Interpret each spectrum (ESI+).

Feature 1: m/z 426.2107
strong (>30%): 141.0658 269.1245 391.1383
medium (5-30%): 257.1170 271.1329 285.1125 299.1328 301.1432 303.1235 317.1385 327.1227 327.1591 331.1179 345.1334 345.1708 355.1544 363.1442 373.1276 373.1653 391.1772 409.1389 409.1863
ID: Fragments with one fitting formula: 141.0658 C6H9N2O2+. Formula: undetermined. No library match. Eluted at 4.9 min.

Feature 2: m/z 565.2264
strong (>30%): 214.9944 223.0358 267.0256 282.0365 284.0525 565.2261 [C25H37N6O5S2+ (precursor)]
medium (5-30%): 97.0648 [C6H9O+] 168.9887 171.0051 [C6H7N2S2+] 179.9933 195.0047 [C8H7N2S2+] 238.0469 [C10H12N3S2+] 239.0309 282.0730 [C12H16N3OS2+] 326.0615 353.1430 397.1354 [C17H25N4O3S2+] 425.1315 [C18H25N4O4S2+] 466.1563 [C20H28N5O4S2+ (C5H9NO lost)] 521.2375 [C24H37N6O3S2+ (CO2 lost)] 537.2337 547.2223
ID: Ion formula probably C25H37N6O5S2+. (p = 0.61). Eluted at 5.0 min.

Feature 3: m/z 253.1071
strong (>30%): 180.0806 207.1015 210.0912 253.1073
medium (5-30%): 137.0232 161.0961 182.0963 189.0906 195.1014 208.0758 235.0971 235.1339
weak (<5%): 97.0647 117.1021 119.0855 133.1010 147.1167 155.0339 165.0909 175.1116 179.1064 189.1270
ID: Ion C13H17O5+, likely [M+H]+ of C13H16O5; structure open. Some main peaks are unassigned, so the spectrum may be mixed. Eluted at 4.9 min.

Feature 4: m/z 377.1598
strong (>30%): 107.0855 [C8H11+] 135.0804 [C9H11O+] 153.0909 [C9H13O2+] 191.0337 [C10H7O4+] 271.1337 [C17H19O3+] 281.1175 [C18H17O3+ (C2H8O4 lost)] 295.1328 [C19H19O3+ (CH6O4 lost)] 299.1286 [C18H19O4+ (C2H6O3 lost)] 313.1443 [C19H21O4+ (CH2O2 + H2O lost)] 331.1559 341.1399 345.1450 359.1529
medium (5-30%): 95.0491 [C6H7O+] 109.0649 [C7H9O+] 173.0960 [C12H13O+] 225.1275 [C16H17O+] 253.1218 [C17H17O2+] 267.1379 [C18H19O2+] 285.1487 [C18H21O3+ (C2H4O4 lost)] 313.1083 359.1148
ID: Ion C20H25O7+, likely [M+H]+ of C20H24O7; structure open. (p = 0.76). Eluted at 4.9 min.
Chance of each structure for C20H24O7 [M+H]+: 0.24 Ailanthone, C=C1C(O)C2(O)OCC34C(CC5C(C)=CC(=O)C(O)C5(C)C23)OC(=O)CC14 | 0.06 Shinjudilactone, CC1=CC(=O)C(O)C2(C)C1CC1OC(=O)CC3C(C)C4(O)C(=O)OCC13C42 | 0.70 other

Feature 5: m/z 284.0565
strong (>30%): 136.0756 [C8H10NO+] 205.0708 [C9H10F3NO+•] 284.0564 [C10H13F3NO3S+ (precursor)]
medium (5-30%): 191.1065 220.0580 [C9H9F3NO2+ (CH4OS lost)] 238.1232
weak (<5%): 107.0730 114.0913 [C6H12NO+] 122.0600 [C7H8NO+] 163.1116 203.1062 249.1119 266.0822 266.1418 266.2116 267.1222
ID: [M+H]+ of C10H12F3NO3S; best candidate, uncertain: Cc1c(OCC(F)(F)F)ccnc1CS(C)(=O)=O. Likely class: Pyridines and derivatives. (p = 0.54). Eluted at 4.8 min.
Chance of each structure for C10H12F3NO3S [M+H]+: 0.54 Cc1c(OCC(F)(F)F)ccnc1CS(C)(=O)=O | 0.08 Cc1c(OCC(F)(F)F)ccnc1CS(=O)CO | 0.38 other

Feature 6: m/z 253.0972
strong (>30%): 180.0807 [C13H10N+ (C2H3NO2 lost)] 210.0912 [C14H12NO+ (HNCO lost)]
medium (5-30%): 120.0444 [C7H6NO+] 182.0963 [C13H12N+ (C2HNO2 lost)] 195.1014 207.1016 208.0757 [C14H10NO+ (CH3NO lost)] 235.1325 253.0988 [C15H13N2O2+ (precursor)]
weak (<5%): 109.0648 109.1012 111.0804 123.0803 138.0548 151.0753 169.1222 181.0883 189.1272 193.1219 207.0653 207.1370 235.0962
ID: [M+H]+ of C15H12N2O2; best candidate, uncertain: Oxcarbazepine, NC(=O)N1c2ccccc2CC(=O)c2ccccc21. Likely class: Benzazepines. (p = 0.58). Eluted at 4.9 min.
Chance of each structure for C15H12N2O2 [M+H]+: 0.58 Oxcarbazepine, NC(=O)N1c2ccccc2CC(=O)c2ccccc21 | 0.19 Carbamazepine-10,11-epoxide, NC(=O)N1c2ccccc2C2OC2c2ccccc21 | 0.23 other

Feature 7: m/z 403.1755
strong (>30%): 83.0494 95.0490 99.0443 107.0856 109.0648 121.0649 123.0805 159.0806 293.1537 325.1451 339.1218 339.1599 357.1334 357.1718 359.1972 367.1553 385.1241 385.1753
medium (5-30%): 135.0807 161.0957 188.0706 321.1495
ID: Precursor loses 2 H2O to 367.1553, C2H6O to 357.1334, CH2O2 + H2O to 339.1599. Fragments with one fitting formula: 161.0957 C11H13O+, 135.0807 C9H11O+, 123.0805 C8H11O+, 121.0649 C8H9O+, 109.0648 C7H9O+, 107.0856 C8H11+, 99.0443 C5H7O2+, 95.0490 C6H7O+, 83.0494 C5H7O+. Formula: undetermined. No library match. Eluted at 4.9 min.

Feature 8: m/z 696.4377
strong (>30%): 89.0597 [C4H9O2+ (*CCOCCO)] 133.0859 [C6H13O3+ (*CCOCCOCCO)]
medium (5-30%): 87.0441 [C4H7O2+] 177.1120 [C8H17O4+ (*CCOCCOCCOCCO)]
weak (<5%): 107.0702 117.0909 131.0703 [C6H11O3+] 175.0964 221.1381 679.4136
ID: Likely HO-PEG15-OH, OCCOCCOCCOCCOCCOCCOCCOCCOCCOCCOCCOCCOCCOCCOCCO (C30H62O16, [M+NH4]+). Likely class: Organooxygen compounds. (p = 0.89). Eluted at 4.9 min.
Chance of each structure for C30H62O16 [M+NH4]+: 0.89 HO-PEG15-OH, OCCOCCOCCOCCOCCOCCOCCOCCOCCOCCOCCOCCOCCOCCOCCO | 0.11 other

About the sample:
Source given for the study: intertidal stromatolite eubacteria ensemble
Mass spectrometer: Q Exactive
Preparation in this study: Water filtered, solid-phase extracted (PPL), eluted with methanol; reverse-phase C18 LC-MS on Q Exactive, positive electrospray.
Run details: method: C18 reverse phase, positive ESI, Q Exactive; material: pool water (dissolved organic matter); site: S10; setting: stromatolite barrage pool
Project: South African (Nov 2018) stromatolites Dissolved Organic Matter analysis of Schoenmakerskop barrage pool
